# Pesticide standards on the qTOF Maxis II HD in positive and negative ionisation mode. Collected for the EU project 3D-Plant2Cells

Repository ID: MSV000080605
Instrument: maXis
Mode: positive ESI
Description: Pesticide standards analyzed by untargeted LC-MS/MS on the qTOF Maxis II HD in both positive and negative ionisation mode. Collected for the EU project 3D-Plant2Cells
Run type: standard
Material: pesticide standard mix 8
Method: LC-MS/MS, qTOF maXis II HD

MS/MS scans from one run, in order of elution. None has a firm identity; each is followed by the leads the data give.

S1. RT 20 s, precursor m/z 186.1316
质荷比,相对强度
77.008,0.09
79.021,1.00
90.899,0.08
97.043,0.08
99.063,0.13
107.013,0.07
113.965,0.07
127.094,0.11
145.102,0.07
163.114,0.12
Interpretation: No confident match or formula.

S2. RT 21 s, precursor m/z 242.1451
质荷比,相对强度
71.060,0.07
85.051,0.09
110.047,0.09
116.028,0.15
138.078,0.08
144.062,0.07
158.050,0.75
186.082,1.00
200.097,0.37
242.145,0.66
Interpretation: [M+H]+ of C10H19N5S; best candidate, uncertain: Terbutryn, CCNc1nc(NC(C)(C)C)nc(SC)n1.
Possible structures for C10H19N5S [M+H]+ (probability): Terbutryn, CCNc1nc(NC(C)(C)C)nc(SC)n1 0.68 | Prometryn, CSc1nc(NC(C)C)nc(NC(C)C)n1 0.19 | not listed 0.13
Annotated peaks: m/z 71.060 C3H7N2+ | m/z 116.028 C3H6N3S+ | m/z 138.078 C5H8N5+ | m/z 186.082 C6H12N5S+ | m/z 200.097 C7H14N5S+ | m/z 242.145 C10H20N5S+ precursor

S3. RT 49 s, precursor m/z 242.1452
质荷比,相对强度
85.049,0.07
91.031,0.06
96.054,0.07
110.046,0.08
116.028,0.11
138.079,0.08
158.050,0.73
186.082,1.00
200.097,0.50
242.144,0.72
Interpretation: [M+H]+ of C10H19N5S; best candidate, uncertain: Terbutryn, CCNc1nc(NC(C)(C)C)nc(SC)n1.
Possible structures for C10H19N5S [M+H]+ (probability): Terbutryn, CCNc1nc(NC(C)(C)C)nc(SC)n1 0.68 | Prometryn, CSc1nc(NC(C)C)nc(NC(C)C)n1 0.19 | not listed 0.13
Annotated peaks: m/z 116.028 C3H6N3S+ | m/z 186.082 C6H12N5S+ | m/z 200.097 C7H14N5S+ | m/z 242.144 C10H20N5S+ precursor

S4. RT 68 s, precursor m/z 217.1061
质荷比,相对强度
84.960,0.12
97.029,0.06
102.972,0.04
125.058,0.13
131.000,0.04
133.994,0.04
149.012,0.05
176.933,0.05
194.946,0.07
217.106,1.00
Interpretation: Fragments with one fitting formula: 97.029 C5H5O2+.

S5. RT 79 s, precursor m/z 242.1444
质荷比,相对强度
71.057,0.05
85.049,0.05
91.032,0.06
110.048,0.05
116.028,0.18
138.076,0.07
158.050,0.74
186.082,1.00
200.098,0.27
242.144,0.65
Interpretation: [M+H]+ of C10H19N5S; best candidate, uncertain: Terbutryn, CCNc1nc(NC(C)(C)C)nc(SC)n1.
Possible structures for C10H19N5S [M+H]+ (probability): Terbutryn, CCNc1nc(NC(C)(C)C)nc(SC)n1 0.68 | Prometryn, CSc1nc(NC(C)C)nc(NC(C)C)n1 0.19 | not listed 0.13
Annotated peaks: m/z 91.032 C2H7N2S+ | m/z 116.028 C3H6N3S+ | m/z 186.082 C6H12N5S+ | m/z 200.098 C7H14N5S+ | m/z 242.144 C10H20N5S+ precursor

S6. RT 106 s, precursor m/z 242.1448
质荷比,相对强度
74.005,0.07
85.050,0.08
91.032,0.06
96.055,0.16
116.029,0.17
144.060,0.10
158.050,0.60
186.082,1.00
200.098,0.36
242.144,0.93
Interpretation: [M+H]+ of C10H19N5S; best candidate, uncertain: Terbutryn, CCNc1nc(NC(C)(C)C)nc(SC)n1.
Possible structures for C10H19N5S [M+H]+ (probability): Terbutryn, CCNc1nc(NC(C)(C)C)nc(SC)n1 0.68 | Prometryn, CSc1nc(NC(C)C)nc(NC(C)C)n1 0.19 | not listed 0.13
Annotated peaks: m/z 74.005 C2H4NS+ | m/z 91.032 C2H7N2S+ | m/z 96.055 C4H6N3+ | m/z 144.060 C5H10N3S+ | m/z 186.082 C6H12N5S+ | m/z 200.098 C7H14N5S+ | m/z 242.144 C10H20N5S+ precursor

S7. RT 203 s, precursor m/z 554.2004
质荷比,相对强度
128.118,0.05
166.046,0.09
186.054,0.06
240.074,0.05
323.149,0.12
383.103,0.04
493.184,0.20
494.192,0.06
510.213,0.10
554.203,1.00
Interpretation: Fragments with one fitting formula: 128.118 C6H14N3+.

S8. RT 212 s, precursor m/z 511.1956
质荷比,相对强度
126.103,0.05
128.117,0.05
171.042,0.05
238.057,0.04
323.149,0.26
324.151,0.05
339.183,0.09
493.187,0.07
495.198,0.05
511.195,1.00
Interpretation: No annotation.

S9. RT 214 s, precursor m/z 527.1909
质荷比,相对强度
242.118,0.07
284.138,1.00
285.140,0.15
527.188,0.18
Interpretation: Candidate ion formulas, none certain: C23H31N2O12+ (score 0.17, explains 96%).

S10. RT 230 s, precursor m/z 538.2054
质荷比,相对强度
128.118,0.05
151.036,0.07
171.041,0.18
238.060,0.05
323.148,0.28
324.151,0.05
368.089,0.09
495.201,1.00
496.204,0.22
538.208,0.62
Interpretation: Candidate ion formulas, none certain: C24H32N3O11+ (score 0.17, explains 86%). Fragments with one fitting formula: 128.118 C6H14N3+.

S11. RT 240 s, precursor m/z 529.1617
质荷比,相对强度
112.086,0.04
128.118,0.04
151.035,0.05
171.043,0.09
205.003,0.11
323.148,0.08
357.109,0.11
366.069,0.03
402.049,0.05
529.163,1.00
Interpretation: Fragments with one fitting formula: 128.118 C6H14N3+.

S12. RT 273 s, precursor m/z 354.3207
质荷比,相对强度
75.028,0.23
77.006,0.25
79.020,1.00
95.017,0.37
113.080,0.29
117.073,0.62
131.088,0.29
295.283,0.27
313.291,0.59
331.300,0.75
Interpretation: No annotation.

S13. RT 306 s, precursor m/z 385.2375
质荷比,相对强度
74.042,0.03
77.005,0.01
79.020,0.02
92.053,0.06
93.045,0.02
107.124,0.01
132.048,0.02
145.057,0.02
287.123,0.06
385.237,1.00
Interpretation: Composition C22H34NaO4+; not identified further. A better scan would help confirm this.

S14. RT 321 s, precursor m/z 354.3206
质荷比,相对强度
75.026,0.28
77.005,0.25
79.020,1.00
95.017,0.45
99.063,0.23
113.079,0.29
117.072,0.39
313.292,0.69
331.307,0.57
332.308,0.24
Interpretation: Unknown.

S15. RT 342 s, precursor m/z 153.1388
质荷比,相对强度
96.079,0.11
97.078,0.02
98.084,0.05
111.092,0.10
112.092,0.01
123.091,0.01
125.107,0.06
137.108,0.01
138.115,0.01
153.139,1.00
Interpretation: Mass differences fit C2H4 to 125.107, C3H6 to 111.092. Fragments with one fitting formula: 137.108 C8H13N2+, 123.091 C7H11N2+, 111.092 C6H11N2+.

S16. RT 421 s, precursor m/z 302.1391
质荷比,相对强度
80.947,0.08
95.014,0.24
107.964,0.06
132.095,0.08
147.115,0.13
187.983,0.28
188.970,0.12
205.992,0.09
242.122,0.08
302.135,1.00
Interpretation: Fragments with one fitting formula: 95.014 C5H3O2+.

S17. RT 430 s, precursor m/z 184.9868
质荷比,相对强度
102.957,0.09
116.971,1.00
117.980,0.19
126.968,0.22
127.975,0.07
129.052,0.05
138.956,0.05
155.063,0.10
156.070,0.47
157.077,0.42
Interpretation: Reads as inorganic or metal-containing ion.

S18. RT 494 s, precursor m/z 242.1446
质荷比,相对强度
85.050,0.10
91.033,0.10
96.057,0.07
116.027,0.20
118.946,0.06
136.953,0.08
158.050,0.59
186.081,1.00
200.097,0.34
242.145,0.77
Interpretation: [M+H]+ of C10H19N5S; best candidate, uncertain: Terbutryn, CCNc1nc(NC(C)(C)C)nc(SC)n1.
Possible structures for C10H19N5S [M+H]+ (probability): Terbutryn, CCNc1nc(NC(C)(C)C)nc(SC)n1 0.67 | Prometryn, CSc1nc(NC(C)C)nc(NC(C)C)n1 0.19 | not listed 0.14
Annotated peaks: m/z 91.033 C2H7N2S+ | m/z 96.057 C4H6N3+ | m/z 186.081 C6H12N5S+ | m/z 200.097 C7H14N5S+ | m/z 242.145 C10H20N5S+ precursor
